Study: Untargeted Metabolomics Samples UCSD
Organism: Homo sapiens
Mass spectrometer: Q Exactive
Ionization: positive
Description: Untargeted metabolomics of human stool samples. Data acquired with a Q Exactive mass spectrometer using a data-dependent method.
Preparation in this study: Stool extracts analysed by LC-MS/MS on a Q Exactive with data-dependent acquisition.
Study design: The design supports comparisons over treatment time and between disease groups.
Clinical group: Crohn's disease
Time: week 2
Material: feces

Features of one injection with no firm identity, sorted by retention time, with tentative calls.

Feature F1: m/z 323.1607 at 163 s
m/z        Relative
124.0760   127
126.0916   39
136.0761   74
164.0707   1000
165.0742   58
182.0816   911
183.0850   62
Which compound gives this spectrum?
Tentative composition C16H23N2O5+.
Peaks: 124.0760 C7H10NO+ (loss of C9H13NO4); 136.0761 C8H10NO+ (loss of C8H13NO4); 164.0707 C9H10NO2+ (loss of C7H13NO3); 182.0816 C9H12NO3+ (loss of C7H11NO2)

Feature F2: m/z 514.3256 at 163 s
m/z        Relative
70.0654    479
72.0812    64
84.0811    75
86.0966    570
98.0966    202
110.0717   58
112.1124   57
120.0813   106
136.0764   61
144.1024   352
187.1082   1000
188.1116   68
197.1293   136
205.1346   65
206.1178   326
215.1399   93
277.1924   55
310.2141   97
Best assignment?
Tentative composition C24H44N5O7+.
Peaks: 70.0654 C4H8N+; 72.0812 C4H10N+; 84.0811 C5H10N+; 86.0966 C5H12N+; 98.0966 C6H12N+; 110.0717 C5H8N3+; 112.1124 C7H14N+; 120.0813 C8H10N+; 136.0764 C8H10NO+; 144.1024 C7H14NO2+; 187.1082 C8H15N2O3+; 197.1293 C10H17N2O2+; 205.1346 C12H17N2O+; 206.1178 C12H16NO2+; 215.1399 C10H19N2O3+; 277.1924 C16H25N2O2+

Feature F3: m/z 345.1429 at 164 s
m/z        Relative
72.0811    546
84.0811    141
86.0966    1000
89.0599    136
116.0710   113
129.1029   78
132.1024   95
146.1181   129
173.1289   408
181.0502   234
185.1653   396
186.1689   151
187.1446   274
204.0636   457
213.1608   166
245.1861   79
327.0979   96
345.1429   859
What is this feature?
Tentative composition C16H22N2NaO5+. Another ion of the same compound would help confirm this.
Peaks: 72.0811 C4H10N+; 84.0811 C5H10N+; 86.0966 C5H12N+; 89.0599 C4H9O2+; 116.0710 C5H10NO2+; 129.1029 C6H13N2O+; 132.1024 C6H14NO2+; 146.1181 C7H16NO2+ (loss of C9H6NNaO3); 173.1289 C8H17N2O2+ (loss of C8H5NaO3); 181.0502 C9H9O4+ (loss of C7H13N2NaO); 187.1446 C9H19N2O2+ (loss of C7H3NaO3); 204.0636 C9H11NNaO3+ (loss of C7H11NO2); 345.1429 C16H22N2NaO5+ precursor

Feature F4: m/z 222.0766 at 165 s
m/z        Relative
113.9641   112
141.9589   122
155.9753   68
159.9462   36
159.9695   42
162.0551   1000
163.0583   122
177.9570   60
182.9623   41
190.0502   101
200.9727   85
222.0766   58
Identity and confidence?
Likely formula C11H11NO4 ([M+H]+, ion C11H12NO4+).
Peaks: 162.0551 C9H8NO2+ (loss of C2H4O2); 190.0502 C10H8NO3+ (loss of CH4O); 222.0766 C11H12NO4+ precursor

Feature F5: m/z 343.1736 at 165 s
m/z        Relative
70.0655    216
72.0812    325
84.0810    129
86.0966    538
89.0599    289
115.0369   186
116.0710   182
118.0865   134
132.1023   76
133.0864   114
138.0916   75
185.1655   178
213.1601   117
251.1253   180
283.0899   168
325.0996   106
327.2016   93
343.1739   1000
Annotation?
Tentative composition C20H24NO4+. What was isolated is the M+1 isotope of that ion.

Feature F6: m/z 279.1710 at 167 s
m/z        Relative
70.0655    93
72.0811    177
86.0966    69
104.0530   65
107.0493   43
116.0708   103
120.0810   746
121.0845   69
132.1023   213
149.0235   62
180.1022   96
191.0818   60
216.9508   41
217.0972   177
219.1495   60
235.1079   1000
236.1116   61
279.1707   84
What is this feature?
Likely formula C15H22N2O3 ([M+H]+, ion C15H23N2O3+).
Possible structures for C15H22N2O3 [M+H]+ (probability): COC(=O)C(Cc1ccccc1)NC(=O)C(N)C(C)C 0.20; none of these 0.80
Peaks: 70.0655 C4H8N+; 72.0811 C4H10N+; 86.0966 C5H12N+ (loss of C10H11NO3); 107.0493 C7H7O+ (loss of C8H16N2O2); 116.0708 C5H10NO2+ (loss of C10H13NO); 120.0810 C8H10N+ (loss of C7H13NO3); 132.1023 C6H14NO2+ (loss of C9H9NO); 149.0235 C8H5O3+ (loss of C7H18N2); 180.1022 C10H14NO2+ (loss of C5H9NO); 191.0818 C10H11N2O2+ (loss of C5H12O); 217.0972 C12H13N2O2+ (loss of C3H10O); 219.1495 C13H19N2O+ (loss of C2H4O2); 235.1079 C12H15N2O3+ (loss of C3H8); 279.1707 C15H23N2O3+ precursor

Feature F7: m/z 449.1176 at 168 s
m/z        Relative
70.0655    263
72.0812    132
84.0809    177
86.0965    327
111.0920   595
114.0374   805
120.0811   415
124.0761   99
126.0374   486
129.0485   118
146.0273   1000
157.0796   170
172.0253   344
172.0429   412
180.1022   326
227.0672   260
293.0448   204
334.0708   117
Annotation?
By mass alone: 124.0761 C7H10NO+, 120.0811 C8H10N+, 111.0920 C6H11N2+, 86.0965 C5H12N+, 84.0809 C5H10N+, 72.0812 C4H10N+, 70.0655 C4H8N+. Possible markers: 120.0811 (phenylalanine immonium), 86.0965 (leucine or isoleucine immonium), 84.0809 (lysine or pipecolate immonium). Tentative formulas, best first: C24H21N2O5S+, score 0.22.

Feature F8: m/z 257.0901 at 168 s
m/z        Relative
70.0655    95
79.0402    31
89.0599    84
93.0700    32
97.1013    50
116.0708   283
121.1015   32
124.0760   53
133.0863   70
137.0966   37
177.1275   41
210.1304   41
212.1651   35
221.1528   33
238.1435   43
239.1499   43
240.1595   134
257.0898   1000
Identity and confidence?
Likely formula C12H14N2O3 ([M+Na]+, ion C12H14N2NaO3+). Another ion of the same compound would help confirm this.
Peaks: 70.0655 C4H8N+ (loss of C8H6NNaO3); 93.0700 C7H9+ (loss of C5H5N2NaO3); 116.0708 C5H10NO2+ (loss of C7H4NNaO); 121.1015 C9H13+ (loss of C3HN2NaO3); 124.0760 C7H10NO+ (loss of C5H4NNaO2); 137.0966 C9H13O+ (loss of C3HN2NaO2); 257.0898 C12H14N2NaO3+ precursor

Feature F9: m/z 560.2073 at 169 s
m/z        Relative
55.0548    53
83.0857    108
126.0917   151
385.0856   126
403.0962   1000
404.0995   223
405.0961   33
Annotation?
By mass alone: 126.0917 C7H12NO+, 83.0857 C6H11+, 55.0548 C4H7+.

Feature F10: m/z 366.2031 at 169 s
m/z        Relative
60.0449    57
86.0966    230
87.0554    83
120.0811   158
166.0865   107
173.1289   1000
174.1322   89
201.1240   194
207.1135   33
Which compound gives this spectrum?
[M+H]+ of C18H27N3O5; a weak lead is Ser-Leu-Phe, CC(C)CC(NC(=O)C(N)CO)C(=O)NC(Cc1ccccc1)C(=O)O or something close to it.
Possible structures for C18H27N3O5 [M+H]+ (probability): Ser-Leu-Phe, CC(C)CC(NC(=O)C(N)CO)C(=O)NC(Cc1ccccc1)C(=O)O 0.26; Ser-Ile-Phe, CCC(C)C(NC(=O)C(N)CO)C(=O)NC(Cc1ccccc1)C(=O)O 0.07; none of these 0.67
Peaks: 60.0449 C2H6NO+; 86.0966 C5H12N+; 87.0554 C3H7N2O+; 120.0811 C8H10N+; 166.0865 C9H12NO2+; 173.1289 C8H17N2O2+ (loss of C10H11NO3); 201.1240 C9H17N2O3+ (loss of C9H11NO2)

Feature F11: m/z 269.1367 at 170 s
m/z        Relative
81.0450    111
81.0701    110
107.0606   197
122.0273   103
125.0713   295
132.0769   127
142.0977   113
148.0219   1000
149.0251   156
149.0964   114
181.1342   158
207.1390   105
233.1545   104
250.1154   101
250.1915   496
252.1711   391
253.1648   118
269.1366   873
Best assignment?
By mass alone: 142.0977 C6H12N3O+, 125.0713 C6H9N2O+, 107.0606 C6H7N2+, 81.0701 C6H9+, 81.0450 C4H5N2+.

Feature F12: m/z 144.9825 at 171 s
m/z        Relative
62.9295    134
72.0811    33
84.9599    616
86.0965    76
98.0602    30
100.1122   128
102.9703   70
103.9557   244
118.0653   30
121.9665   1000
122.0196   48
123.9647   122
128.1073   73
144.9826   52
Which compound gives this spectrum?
Reads as inorganic or metal-containing ion.

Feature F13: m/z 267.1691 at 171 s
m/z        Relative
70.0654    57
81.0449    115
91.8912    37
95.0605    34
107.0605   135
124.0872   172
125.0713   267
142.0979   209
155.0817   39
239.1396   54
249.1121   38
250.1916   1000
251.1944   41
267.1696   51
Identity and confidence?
By mass alone: 125.0713 C6H9N2O+, 107.0605 C6H7N2+, 81.0449 C4H5N2+, 70.0654 C4H8N+.

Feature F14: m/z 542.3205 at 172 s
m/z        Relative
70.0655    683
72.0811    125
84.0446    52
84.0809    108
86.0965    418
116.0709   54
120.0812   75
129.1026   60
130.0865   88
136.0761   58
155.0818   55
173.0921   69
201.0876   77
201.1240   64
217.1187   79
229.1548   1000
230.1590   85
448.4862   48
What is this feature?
Likely formula C25H43N5O8 ([M+H]+, ion C25H44N5O8+).
Peaks: 70.0655 C4H8N+; 72.0811 C4H10N+; 84.0446 C4H6NO+; 84.0809 C5H10N+; 86.0965 C5H12N+; 116.0709 C5H10NO2+; 120.0812 C8H10N+; 129.1026 C6H13N2O+; 130.0865 C6H12NO2+; 136.0761 C8H10NO+; 155.0818 C7H11N2O2+; 173.0921 C7H13N2O3+; 201.0876 C8H13N2O4+; 201.1240 C9H17N2O3+; 217.1187 C9H17N2O4+; 229.1548 C11H21N2O3+

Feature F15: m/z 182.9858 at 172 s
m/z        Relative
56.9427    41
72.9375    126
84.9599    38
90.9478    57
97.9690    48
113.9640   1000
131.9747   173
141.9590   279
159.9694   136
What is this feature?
Reads as inorganic or metal-containing ion.

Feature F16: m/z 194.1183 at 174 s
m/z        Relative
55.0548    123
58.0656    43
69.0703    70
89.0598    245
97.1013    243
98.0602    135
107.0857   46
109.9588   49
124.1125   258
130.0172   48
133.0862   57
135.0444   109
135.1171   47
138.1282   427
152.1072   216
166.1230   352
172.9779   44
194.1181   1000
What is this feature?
Tentative composition C11H16NO2+. This scan alone may not settle the call.
Peaks: 55.0548 C4H7+ (loss of C7H9NO2); 58.0656 C3H8N+ (loss of C8H8O2); 69.0703 C5H9+ (loss of C6H7NO2); 97.1013 C7H13+ (loss of C4H3NO2); 98.0602 C5H8NO+ (loss of C6H8O); 107.0857 C8H11+ (loss of C3H5NO2); 124.1125 C8H14N+ (loss of C3H2O2); 135.0444 C8H7O2+ (loss of C3H9N); 135.1171 C10H15+ (loss of CHNO2); 138.1282 C9H16N+ (loss of C2O2); 152.1072 C9H14NO+ (loss of C2H2O); 166.1230 C10H16NO+ (loss of CO); 194.1181 C11H16NO2+ precursor

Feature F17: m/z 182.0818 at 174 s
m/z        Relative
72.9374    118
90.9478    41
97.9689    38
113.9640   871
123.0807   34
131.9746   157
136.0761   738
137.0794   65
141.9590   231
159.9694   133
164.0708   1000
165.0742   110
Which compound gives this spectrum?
Tentative composition C9H12NO3+.
Possible structures for C9H11NO3 [M+H]+ (probability): Tyrosine, NC(Cc1ccc(O)cc1)C(=O)O 0.12; none of these 0.88
Peaks: 136.0761 C8H10NO+ (loss of CH2O2); 164.0708 C9H10NO2+ (loss of H2O)

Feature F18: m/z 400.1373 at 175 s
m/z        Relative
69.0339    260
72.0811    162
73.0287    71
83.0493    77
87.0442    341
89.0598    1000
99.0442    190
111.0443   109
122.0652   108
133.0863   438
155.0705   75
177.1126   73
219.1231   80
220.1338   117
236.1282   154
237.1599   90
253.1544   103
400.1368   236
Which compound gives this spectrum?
Tentative formulas, best first: C14H27NO10P+, score 0.72; C19H23NNaO7+, score 0.19. Assuming C14H27NO10P+: fragment formulas: 236.1282 C13H18NO3+, 220.1338 C13H18NO2+, 219.1231 C10H19O5+, 177.1126 C8H17O4+, 155.0705 C8H11O3+, 133.0863 C6H13O3+, 111.0443 C6H7O2+, 99.0442 C5H7O2+, 89.0598 C4H9O2+, 87.0442 C4H7O2+, 83.0493 C5H7O+, 73.0287 C3H5O2+, 72.0811 C4H10N+, 69.0339 C4H5O+.

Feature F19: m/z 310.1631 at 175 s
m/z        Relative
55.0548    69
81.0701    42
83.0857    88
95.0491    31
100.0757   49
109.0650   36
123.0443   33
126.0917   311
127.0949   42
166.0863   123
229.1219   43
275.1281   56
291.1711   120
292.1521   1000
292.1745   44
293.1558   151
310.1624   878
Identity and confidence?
Likely formula C14H25NO5 ([M+Na]+, ion C14H25NNaO5+). Another ion of the same compound would help confirm this.
Peaks: 55.0548 C4H7+; 81.0701 C6H9+; 83.0857 C6H11+; 100.0757 C5H10NO+; 126.0917 C7H12NO+ (loss of C7H13NaO4); 166.0863 C9H12NO2+ (loss of C5H13NaO3); 292.1521 C14H23NNaO4+ (loss of H2O); 310.1624 C14H25NNaO5+ precursor

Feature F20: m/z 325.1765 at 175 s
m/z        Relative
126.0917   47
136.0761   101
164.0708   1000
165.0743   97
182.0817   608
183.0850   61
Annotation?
Tentative composition C16H25N2O5+. Another ion of the same compound would help confirm this.
Peaks: 126.0917 C7H12NO+ (loss of C9H13NO4); 136.0761 C8H10NO+ (loss of C8H15NO4); 164.0708 C9H10NO2+ (loss of C7H15NO3); 182.0817 C9H12NO3+ (loss of C7H13NO2)

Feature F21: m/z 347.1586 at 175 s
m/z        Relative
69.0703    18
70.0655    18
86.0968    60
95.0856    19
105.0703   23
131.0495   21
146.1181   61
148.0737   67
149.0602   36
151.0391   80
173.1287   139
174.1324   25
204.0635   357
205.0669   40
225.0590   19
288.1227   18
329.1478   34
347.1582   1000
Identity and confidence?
By mass alone: 173.1287 C8H17N2O2+, 146.1181 C7H16NO2+, 105.0703 C8H9+, 95.0856 C7H11+, 86.0968 C5H12N+, 70.0655 C4H8N+. Possible markers: 86.0968 (leucine or isoleucine immonium). Tentative formulas, best first: C16H24N2NaO5+, score 0.11.

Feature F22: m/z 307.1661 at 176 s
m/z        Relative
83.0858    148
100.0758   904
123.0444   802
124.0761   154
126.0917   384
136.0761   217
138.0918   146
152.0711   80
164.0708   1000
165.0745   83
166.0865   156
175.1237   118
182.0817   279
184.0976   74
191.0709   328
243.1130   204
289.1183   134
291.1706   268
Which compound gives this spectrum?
Tentative composition C16H23N2O4+.
Peaks: 83.0858 C6H11+; 100.0758 C5H10NO+; 123.0444 C7H7O2+ (loss of C9H16N2O2); 124.0761 C7H10NO+ (loss of C9H13NO3); 126.0917 C7H12NO+ (loss of C9H11NO3); 136.0761 C8H10NO+ (loss of C8H13NO3); 138.0918 C8H12NO+ (loss of C8H11NO3); 152.0711 C8H10NO2+ (loss of C8H13NO2); 164.0708 C9H10NO2+ (loss of C7H13NO2); 166.0865 C9H12NO2+ (loss of C7H11NO2); 175.1237 C11H15N2+ (loss of C5H8O4); 182.0817 C9H12NO3+ (loss of C7H11NO); 184.0976 C9H14NO3+ (loss of C7H9NO); 191.0709 C11H11O3+ (loss of C5H12N2O); 243.1130 C14H15N2O2+ (loss of C2H8O2)

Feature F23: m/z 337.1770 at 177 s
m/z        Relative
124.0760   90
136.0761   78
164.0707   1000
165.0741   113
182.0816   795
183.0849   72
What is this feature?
Tentative composition C17H25N2O5+. This scan alone may not settle the call.
Peaks: 124.0760 C7H10NO+; 136.0761 C8H10NO+; 164.0707 C9H10NO2+ (loss of C8H15NO3); 182.0816 C9H12NO3+ (loss of C8H13NO2)

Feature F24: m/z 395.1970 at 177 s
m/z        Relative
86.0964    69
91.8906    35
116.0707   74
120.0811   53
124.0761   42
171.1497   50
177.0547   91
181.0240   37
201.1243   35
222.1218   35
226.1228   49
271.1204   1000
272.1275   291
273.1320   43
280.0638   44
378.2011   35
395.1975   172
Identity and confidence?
Tentative composition C23H27N2O4+.
Peaks: 86.0964 C5H12N+; 116.0707 C5H10NO2+; 120.0811 C8H10N+; 124.0761 C7H10NO+; 171.1497 C9H19N2O+; 177.0547 C10H9O3+; 226.1228 C15H16NO+ (loss of C8H11NO3); 271.1204 C16H17NO3+•; 395.1975 C23H27N2O4+ precursor

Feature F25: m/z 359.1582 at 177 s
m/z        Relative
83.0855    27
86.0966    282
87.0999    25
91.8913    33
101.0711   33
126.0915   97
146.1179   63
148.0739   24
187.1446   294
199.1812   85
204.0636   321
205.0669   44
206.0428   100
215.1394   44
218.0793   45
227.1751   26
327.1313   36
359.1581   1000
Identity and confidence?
Likely formula C17H24N2O5 ([M+Na]+, ion C17H24N2NaO5+). This scan alone may not settle the call.
Peaks: 83.0855 C6H11+; 86.0966 C5H12N+; 101.0711 C4H9N2O+; 126.0915 C7H12NO+; 146.1179 C7H16NO2+; 148.0739 C7H11NNaO+; 187.1446 C9H19N2O2+ (loss of C8H5NaO3); 204.0636 C9H11NNaO3+ (loss of C8H13NO2); 206.0428 C8H9NNaO4+ (loss of C9H15NO); 215.1394 C10H19N2O3+ (loss of C7H5NaO2); 218.0793 C10H13NNaO3+ (loss of C7H11NO2); 327.1313 C16H20N2NaO4+ (loss of CH4O); 359.1581 C17H24N2NaO5+ precursor
